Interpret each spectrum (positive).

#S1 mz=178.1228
[178.1227,100] <C11H16NO+ (precursor)>;
[155.9746,2];
[147.0439,2];
[128.9509,3];
[120.0523,4];
[119.0493,45] <C8H7O+ (piece *CC(=O)c1ccccc1)>;
[105.0337,6] <C7H5O+ benzoyl>;
[91.0543,11] <C7H7+ (loss of C4H9NO)>;
[88.0215,2];
[73.0288,5];
[59.0735,2];
[59.0497,1];
[58.0657,19] <C3H8N+ dimethyliminium>;
[55.0184,1]
Best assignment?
Likely trimethyl(phenacyl)azanium, C[N+](C)(C)CC(=O)c1ccccc1 (C11H16NO, [M]+). RT 2.7 min.
Chance of each structure for C11H16NO [M]+: 0.76 trimethyl(phenacyl)azanium, C[N+](C)(C)CC(=O)c1ccccc1 | 0.24 something else

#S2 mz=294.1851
[294.1847,5] <C20H24NO+ (precursor)>;
[277.1778,24];
[276.1745,96] <C20H22N+ (loss of H2O)>;
[231.1170,7] <C18H15+ (loss of C2H9NO)>;
[216.0934,5];
[84.0810,34] <C5H10N+>;
[58.0657,100] <C3H8N+>
Best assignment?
Tentatively E-10-Hydroxyamitriptyline, CN(C)CCC=C1c2ccccc2CC(O)c2ccccc21 (C20H23NO, [M+H]+). RT 2.7 min.
Chance of each structure for C20H23NO [M+H]+: 0.70 E-10-Hydroxyamitriptyline, CN(C)CCC=C1c2ccccc2CC(O)c2ccccc21 | 0.07 CN(C)CCCC1(O)c2ccccc2C=Cc2ccccc21 | 0.23 something else

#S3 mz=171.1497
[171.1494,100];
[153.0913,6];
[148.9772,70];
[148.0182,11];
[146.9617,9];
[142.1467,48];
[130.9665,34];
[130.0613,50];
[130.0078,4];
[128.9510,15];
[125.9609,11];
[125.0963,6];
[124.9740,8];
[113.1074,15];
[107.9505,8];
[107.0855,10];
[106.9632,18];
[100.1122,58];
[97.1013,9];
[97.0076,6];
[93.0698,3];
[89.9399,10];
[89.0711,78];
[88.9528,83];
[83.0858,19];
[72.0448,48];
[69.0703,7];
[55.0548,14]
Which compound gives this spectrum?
Ion C9H19N2O+, likely [M+H]+ of C9H18N2O; structure open. RT 2.8 min.

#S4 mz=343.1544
[164.0792,12];
[163.0755,100] <C10H11O2+ (loss of C10H12O3)>;
[106.0371,4];
[105.0337,61] <C7H5O+>;
[89.0599,5]
What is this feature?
Tentatively Di(propylene glycol) dibenzoate, CC(COCC(C)OC(=O)c1ccccc1)OC(=O)c1ccccc1 (C20H22O5, [M+H]+). Likely class: Benzene and substituted derivatives. RT 2.8 min.
Chance of each structure for C20H22O5 [M+H]+: 0.61 Di(propylene glycol) dibenzoate, CC(COCC(C)OC(=O)c1ccccc1)OC(=O)c1ccccc1 | 0.11 2-(2-benzoyloxypropoxy)propyl benzoate, CC(COC(=O)c1ccccc1)OCC(C)OC(=O)c1ccccc1 | 0.10 3-(3-benzoyloxypropoxy)propyl benzoate, O=C(OCCCOCCCOC(=O)c1ccccc1)c1ccccc1 | 0.09 2-(1-benzoyloxypropan-2-yloxy)propyl benzoate, CC(COC(=O)c1ccccc1)OC(C)COC(=O)c1ccccc1 | 0.09 something else

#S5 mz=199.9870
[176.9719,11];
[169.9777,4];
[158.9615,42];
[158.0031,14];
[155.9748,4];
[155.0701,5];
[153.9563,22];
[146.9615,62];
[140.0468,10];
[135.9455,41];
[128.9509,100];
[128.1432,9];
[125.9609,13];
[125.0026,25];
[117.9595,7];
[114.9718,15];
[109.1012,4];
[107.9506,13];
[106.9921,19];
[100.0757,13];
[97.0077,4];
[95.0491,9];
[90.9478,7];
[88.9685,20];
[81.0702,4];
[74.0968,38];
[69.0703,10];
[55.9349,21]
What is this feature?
Likely inorganic or metal-containing ion. RT 2.8 min.

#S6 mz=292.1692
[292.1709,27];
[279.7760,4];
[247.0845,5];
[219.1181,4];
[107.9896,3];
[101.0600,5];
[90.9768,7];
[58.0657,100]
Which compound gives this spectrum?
By mass alone: 58.0657 C3H8N+. Ranked ion formulas (unconfirmed): C20H22NO+ (46% of fragment height). If right, neutral C20H21NO, [M+H]+. RT 2.8 min.

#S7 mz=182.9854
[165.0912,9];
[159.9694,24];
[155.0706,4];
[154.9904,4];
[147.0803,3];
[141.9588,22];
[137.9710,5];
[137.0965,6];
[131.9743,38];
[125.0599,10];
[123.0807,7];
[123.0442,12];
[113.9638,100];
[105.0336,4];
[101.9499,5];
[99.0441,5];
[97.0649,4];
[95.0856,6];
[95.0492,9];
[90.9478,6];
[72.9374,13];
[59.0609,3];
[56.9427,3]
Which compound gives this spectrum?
Reads as iron adduct ion (FeC5H7N2O2+). This scan alone may not settle the call. RT 2.8 min.

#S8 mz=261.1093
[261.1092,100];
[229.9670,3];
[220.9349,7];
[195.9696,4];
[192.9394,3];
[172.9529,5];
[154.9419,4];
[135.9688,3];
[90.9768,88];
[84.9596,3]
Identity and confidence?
The ion is C13H18NaO4+. Another ion of the same compound would help confirm this. RT 2.8 min.

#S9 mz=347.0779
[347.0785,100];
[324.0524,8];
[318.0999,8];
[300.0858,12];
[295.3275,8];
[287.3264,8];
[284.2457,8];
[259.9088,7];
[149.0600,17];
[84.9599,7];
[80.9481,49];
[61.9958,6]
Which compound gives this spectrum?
The ion is C13H16N4NaO4S+. Another ion of the same compound would help confirm this. RT 2.9 min.

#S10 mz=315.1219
[150.0633,10];
[149.0599,100] <C9H9O2+ (piece *CCOC(=O)c1ccccc1)>;
[105.0336,15] <C7H5O+ benzoyl>
Best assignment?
Likely Diethylene glycol dibenzoate, O=C(OCCOCCOC(=O)c1ccccc1)c1ccccc1 (C18H18O5, [M+H]+). RT 2.9 min.
Chance of each structure for C18H18O5 [M+H]+: 0.84 Diethylene glycol dibenzoate, O=C(OCCOCCOC(=O)c1ccccc1)c1ccccc1 | 0.16 something else

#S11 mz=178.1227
[178.1227,100] <C11H16NO+ (precursor)>;
[155.9745,1];
[147.0443,2];
[146.9611,2];
[128.9509,2];
[120.0524,4];
[119.0493,49] <C8H7O+ (piece *CC(=O)c1ccccc1)>;
[105.0336,5] <C7H5O+ benzoyl>;
[91.0543,10] <C7H7+ (loss of C4H9NO)>;
[88.0216,2];
[73.0288,4];
[59.0734,2];
[59.0496,2];
[58.0656,19] <C3H8N+ dimethyliminium>
Annotation?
Likely trimethyl(phenacyl)azanium, C[N+](C)(C)CC(=O)c1ccccc1 (C11H16NO, [M]+). RT 2.9 min.
Chance of each structure for C11H16NO [M]+: 0.76 trimethyl(phenacyl)azanium, C[N+](C)(C)CC(=O)c1ccccc1 | 0.24 something else

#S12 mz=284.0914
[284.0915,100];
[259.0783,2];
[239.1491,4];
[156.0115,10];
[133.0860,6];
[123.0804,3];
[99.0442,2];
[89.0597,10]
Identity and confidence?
Best ion formula, uncertain: C16H14NO4+. Another ion of the same compound would help confirm this. RT 3.0 min.

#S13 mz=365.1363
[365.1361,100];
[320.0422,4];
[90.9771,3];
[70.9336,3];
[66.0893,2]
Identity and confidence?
Best ion formula, uncertain: C20H22NaO5+. This scan alone may not settle the call. RT 3.0 min.

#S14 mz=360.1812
[300.0872,4];
[164.0792,11];
[163.0753,100] <C10H11O2+ (loss of C10H15NO3)>;
[149.0600,3];
[105.0336,39] <C7H5O+>;
[90.9765,4]
What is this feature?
Tentatively Di(propylene glycol) dibenzoate, CC(COCC(C)OC(=O)c1ccccc1)OC(=O)c1ccccc1 (C20H22O5, [M+NH4]+). RT 3.0 min.
Chance of each structure for C20H22O5 [M+NH4]+: 0.62 Di(propylene glycol) dibenzoate, CC(COCC(C)OC(=O)c1ccccc1)OC(=O)c1ccccc1 | 0.14 2-(2-benzoyloxypropoxy)propyl benzoate, CC(COC(=O)c1ccccc1)OCC(C)OC(=O)c1ccccc1 | 0.06 2-(1-benzoyloxypropan-2-yloxy)propyl benzoate, CC(COC(=O)c1ccccc1)OC(C)COC(=O)c1ccccc1 | 0.04 3-(3-benzoyloxypropoxy)propyl benzoate, O=C(OCCCOCCCOC(=O)c1ccccc1)c1ccccc1 | 0.14 something else

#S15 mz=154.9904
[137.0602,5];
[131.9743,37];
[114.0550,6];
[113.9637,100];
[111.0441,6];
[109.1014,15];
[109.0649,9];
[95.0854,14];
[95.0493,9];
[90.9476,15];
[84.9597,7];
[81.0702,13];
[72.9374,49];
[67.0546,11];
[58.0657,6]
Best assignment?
Reads as iron adduct ion (FeC4H7N2O+). RT 3.1 min.

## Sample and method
Sample origin: Homo sapiens
MS platform: Q Exactive
Method: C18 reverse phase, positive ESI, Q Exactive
Extract: ethanol-water (9:1)
Tags: SEED, untargeted metabolomics, fecal
MassIVE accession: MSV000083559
